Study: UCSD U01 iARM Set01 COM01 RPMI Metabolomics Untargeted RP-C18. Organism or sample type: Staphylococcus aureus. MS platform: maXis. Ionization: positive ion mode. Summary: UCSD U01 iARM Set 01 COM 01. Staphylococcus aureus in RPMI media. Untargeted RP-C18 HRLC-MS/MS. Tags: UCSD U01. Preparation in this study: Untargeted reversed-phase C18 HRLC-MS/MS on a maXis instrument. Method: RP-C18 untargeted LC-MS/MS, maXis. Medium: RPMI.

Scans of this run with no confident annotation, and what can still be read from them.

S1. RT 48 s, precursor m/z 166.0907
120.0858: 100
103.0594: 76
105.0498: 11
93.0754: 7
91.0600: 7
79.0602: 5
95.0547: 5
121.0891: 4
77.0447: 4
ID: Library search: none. Ranked ion formulas (unconfirmed): C6H16NO2S+ (56% of fragment height). Precursor loses CH2O2 to 120.0858.

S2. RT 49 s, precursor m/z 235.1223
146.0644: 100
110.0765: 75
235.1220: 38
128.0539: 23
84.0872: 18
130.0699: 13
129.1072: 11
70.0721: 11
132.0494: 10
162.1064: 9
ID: Tentative composition C11H15N4O2+. The call may need more than this one scan. Much of the strong signal is not assigned to this ion.

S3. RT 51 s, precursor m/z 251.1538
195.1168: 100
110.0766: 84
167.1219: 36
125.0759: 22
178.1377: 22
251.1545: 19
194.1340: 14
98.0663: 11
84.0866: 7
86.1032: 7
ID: Tentative composition C12H19N4O2+. This scan alone may not settle the call. Much of the strong signal is not assigned to this ion.

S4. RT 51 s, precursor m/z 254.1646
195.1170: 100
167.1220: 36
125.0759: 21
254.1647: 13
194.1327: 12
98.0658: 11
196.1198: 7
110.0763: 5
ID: The ion is C11H20N5O2+. This scan alone may not settle the call. Much of the strong signal is not assigned to this ion.

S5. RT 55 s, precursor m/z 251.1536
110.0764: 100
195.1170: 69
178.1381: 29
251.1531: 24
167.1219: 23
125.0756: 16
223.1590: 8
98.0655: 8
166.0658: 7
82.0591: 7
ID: Tentative composition C12H19N4O2+. This scan alone may not settle the call. Much of the strong signal is not assigned to this ion.

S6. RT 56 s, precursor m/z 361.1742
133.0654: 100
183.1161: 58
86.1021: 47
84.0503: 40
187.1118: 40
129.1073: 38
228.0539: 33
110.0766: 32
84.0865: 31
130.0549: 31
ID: C14H25N4O7+; most likely C14H24N4O7 as [M+H]+. No structure assigned. This scan alone may not settle the call. Estimated probability 0.82.
Peak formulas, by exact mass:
133.0654 = C9H9O+
Candidates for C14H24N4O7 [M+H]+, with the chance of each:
38% Val-Asn-Glu, CC(C)C(N)C(=O)NC(CC(N)=O)C(=O)NC(CCC(=O)O)C(=O)O
62% none of these

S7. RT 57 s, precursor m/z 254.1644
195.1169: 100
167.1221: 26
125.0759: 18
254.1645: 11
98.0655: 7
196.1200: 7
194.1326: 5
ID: Tentative composition C11H20N5O2+. This scan alone may not settle the call. Much of the strong signal is not assigned to this ion.

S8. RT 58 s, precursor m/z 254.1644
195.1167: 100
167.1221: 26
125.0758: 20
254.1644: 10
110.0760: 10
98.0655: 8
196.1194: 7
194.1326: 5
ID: Tentative composition C11H20N5O2+. This scan alone may not settle the call. Much of the strong signal is not assigned to this ion.
